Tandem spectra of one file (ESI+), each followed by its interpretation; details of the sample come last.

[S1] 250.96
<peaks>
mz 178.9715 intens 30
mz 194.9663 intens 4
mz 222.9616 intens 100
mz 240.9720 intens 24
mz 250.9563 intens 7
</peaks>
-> Reads as inorganic or metal-containing ion. Confidence 0.80. Retention 465 s.

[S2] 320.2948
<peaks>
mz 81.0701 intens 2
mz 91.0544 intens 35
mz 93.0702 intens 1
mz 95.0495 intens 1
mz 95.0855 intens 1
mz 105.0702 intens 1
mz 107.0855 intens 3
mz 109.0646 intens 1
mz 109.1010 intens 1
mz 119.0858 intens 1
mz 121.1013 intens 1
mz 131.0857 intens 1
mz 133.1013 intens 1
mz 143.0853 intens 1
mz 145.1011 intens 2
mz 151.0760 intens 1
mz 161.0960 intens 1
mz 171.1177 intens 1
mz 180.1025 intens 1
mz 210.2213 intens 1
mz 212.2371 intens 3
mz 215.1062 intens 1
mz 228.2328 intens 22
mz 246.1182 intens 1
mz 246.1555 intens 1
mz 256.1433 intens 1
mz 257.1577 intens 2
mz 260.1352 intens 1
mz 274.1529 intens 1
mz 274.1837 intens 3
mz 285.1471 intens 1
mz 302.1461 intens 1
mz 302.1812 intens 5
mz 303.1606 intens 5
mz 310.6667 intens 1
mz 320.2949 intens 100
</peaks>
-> Small ions: 107.0855 C8H11+, 91.0544 C7H7+. Retention 465 s.

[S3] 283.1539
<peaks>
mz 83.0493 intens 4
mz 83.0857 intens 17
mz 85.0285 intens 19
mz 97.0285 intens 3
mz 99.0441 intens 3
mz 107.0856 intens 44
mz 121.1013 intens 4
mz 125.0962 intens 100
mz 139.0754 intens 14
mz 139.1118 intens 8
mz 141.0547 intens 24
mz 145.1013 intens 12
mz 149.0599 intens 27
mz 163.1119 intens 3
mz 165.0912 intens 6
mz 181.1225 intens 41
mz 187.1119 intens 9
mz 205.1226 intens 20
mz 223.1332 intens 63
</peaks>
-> Small ions: 145.1013 C11H13+, 125.0962 C8H13O+, 107.0856 C8H11+, 85.0285 C4H5O2+, 83.0857 C6H11+. Retention 475 s.

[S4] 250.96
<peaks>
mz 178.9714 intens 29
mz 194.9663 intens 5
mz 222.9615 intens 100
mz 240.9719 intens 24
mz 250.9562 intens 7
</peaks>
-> Reads as inorganic or metal-containing ion. Confidence 0.80. Retention 483 s.

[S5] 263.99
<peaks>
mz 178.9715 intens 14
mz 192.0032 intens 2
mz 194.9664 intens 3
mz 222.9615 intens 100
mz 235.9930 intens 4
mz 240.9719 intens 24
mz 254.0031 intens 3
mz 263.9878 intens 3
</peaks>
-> Reads as inorganic or metal-containing ion. Confidence 0.80. Retention 484 s.

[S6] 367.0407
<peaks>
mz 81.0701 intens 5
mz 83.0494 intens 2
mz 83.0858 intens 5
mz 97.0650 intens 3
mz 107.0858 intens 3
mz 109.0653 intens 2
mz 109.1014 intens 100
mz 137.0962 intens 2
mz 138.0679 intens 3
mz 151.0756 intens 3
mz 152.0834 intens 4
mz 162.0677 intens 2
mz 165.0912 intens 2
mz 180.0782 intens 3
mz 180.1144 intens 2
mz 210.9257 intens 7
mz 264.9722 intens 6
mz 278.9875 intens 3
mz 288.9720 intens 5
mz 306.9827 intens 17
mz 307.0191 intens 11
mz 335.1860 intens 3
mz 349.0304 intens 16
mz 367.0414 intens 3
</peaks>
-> Small ions: 109.1014 C8H13+. Retention 470 s.

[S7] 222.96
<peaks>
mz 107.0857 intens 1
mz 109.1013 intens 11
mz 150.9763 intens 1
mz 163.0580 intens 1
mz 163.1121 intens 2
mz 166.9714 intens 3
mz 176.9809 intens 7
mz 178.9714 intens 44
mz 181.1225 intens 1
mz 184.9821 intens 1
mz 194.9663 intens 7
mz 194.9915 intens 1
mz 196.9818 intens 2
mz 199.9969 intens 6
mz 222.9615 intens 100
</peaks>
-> Reads as inorganic or metal-containing ion. This scan alone may not settle the call. Confidence 0.78. Retention 473 s.

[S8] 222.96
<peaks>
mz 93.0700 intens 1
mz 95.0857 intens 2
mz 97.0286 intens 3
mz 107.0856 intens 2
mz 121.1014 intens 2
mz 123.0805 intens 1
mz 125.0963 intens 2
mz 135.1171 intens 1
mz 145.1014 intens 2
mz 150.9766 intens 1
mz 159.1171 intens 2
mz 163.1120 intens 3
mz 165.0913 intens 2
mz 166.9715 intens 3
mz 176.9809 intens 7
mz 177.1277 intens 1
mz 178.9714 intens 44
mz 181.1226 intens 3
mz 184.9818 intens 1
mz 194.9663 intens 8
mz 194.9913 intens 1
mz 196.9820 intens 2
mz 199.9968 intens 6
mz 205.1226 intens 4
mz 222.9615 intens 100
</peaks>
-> Reads as inorganic or metal-containing ion. This scan alone may not settle the call. Confidence 0.78. Retention 466 s.

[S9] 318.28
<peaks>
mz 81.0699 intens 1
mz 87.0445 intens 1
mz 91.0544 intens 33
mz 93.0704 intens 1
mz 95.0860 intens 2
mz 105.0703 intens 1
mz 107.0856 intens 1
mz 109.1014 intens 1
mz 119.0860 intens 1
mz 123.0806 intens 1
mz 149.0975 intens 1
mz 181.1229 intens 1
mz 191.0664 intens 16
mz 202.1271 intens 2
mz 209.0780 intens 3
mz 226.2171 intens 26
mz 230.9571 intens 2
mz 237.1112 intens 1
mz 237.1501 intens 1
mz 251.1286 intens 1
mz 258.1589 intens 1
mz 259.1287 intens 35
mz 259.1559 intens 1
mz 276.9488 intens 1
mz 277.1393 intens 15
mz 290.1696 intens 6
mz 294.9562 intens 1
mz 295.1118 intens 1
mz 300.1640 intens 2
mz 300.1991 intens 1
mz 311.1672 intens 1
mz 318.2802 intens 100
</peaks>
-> Small ions: 95.0860 C7H11+, 91.0544 C7H7+. Retention 471 s.

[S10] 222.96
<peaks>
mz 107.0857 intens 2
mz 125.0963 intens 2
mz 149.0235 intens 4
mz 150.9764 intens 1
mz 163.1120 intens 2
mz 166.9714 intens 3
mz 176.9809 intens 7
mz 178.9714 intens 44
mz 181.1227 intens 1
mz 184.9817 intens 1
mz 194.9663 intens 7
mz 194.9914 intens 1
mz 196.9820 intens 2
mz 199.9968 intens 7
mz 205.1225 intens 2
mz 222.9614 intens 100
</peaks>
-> Reads as inorganic or metal-containing ion. This scan alone may not settle the call. Confidence 0.78. Retention 479 s.

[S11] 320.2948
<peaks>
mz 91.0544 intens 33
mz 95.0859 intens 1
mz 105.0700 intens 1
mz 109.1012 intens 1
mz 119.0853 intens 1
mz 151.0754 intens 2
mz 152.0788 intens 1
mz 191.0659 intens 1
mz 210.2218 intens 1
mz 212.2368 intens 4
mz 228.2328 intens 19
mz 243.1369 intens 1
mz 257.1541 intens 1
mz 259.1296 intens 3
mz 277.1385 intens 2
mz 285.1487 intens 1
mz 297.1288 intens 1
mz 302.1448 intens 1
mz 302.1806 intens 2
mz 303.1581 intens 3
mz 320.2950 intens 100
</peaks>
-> Small ions: 91.0544 C7H7+. Retention 472 s.

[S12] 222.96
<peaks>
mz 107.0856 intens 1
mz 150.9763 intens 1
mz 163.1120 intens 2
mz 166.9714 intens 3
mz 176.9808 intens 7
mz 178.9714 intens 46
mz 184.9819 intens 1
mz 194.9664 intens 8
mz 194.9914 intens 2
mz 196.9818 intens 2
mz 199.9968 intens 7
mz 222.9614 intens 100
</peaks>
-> Reads as inorganic or metal-containing ion. Confidence 0.80. Retention 485 s.

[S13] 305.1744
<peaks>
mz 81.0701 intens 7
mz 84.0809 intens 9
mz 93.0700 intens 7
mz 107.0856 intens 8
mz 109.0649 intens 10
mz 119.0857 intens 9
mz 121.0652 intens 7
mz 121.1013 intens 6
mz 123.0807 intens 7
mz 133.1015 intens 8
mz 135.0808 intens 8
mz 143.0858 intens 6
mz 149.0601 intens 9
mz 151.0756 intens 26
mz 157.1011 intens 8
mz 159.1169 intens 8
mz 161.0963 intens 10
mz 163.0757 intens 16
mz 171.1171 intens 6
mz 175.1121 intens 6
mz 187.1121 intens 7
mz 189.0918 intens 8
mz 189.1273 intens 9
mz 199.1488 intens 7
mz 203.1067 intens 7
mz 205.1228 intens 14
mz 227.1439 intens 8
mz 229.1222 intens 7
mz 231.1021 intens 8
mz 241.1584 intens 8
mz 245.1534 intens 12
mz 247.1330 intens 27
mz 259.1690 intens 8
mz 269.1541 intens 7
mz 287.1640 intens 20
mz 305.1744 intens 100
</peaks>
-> Small ions: 171.1171 C13H15+, 159.1169 C12H15+, 157.1011 C12H13+, 143.0858 C11H11+, 135.0808 C9H11O+, 133.1015 C10H13+, 123.0807 C8H11O+, 121.1013 C9H13+, 121.0652 C8H9O+, 119.0857 C9H11+, 109.0649 C7H9O+, 107.0856 C8H11+, 93.0700 C7H9+, 84.0809 C5H10N+, 81.0701 C6H9+. Retention 478 s.

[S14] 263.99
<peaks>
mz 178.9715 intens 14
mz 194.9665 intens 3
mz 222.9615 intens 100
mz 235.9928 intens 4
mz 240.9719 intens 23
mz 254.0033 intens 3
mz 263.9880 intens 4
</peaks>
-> Reads as inorganic or metal-containing ion. Confidence 0.80. Retention 466 s.

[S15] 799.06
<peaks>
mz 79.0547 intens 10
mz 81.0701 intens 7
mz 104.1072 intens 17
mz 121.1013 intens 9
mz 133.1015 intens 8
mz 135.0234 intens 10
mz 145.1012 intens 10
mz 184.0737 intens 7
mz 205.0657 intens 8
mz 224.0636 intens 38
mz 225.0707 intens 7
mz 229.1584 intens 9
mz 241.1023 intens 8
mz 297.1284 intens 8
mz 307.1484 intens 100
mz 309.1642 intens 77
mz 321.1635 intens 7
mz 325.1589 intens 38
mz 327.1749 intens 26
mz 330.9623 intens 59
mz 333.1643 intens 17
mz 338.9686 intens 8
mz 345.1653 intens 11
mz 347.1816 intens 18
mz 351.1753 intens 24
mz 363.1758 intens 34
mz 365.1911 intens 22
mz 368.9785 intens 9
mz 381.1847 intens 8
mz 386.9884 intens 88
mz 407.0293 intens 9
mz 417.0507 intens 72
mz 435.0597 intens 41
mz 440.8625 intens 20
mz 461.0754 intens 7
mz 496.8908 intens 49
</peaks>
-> Small ions: 145.1012 C11H13+, 133.1015 C10H13+, 121.1013 C9H13+, 104.1072 C5H14NO+, 81.0701 C6H9+, 79.0547 C6H7+. Retention 478 s.

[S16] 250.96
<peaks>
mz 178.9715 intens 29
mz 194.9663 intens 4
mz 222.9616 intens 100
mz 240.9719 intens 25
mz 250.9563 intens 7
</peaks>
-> Reads as inorganic or metal-containing ion. Confidence 0.80. Retention 471 s.

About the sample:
Study organism: Pseudonitzschia
Acquired on: Q-Exactive
Setting: coastal seawater site
Material: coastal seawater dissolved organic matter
Extract: unfiltered
Title: Pseudonitzschia Metabolomes
Repository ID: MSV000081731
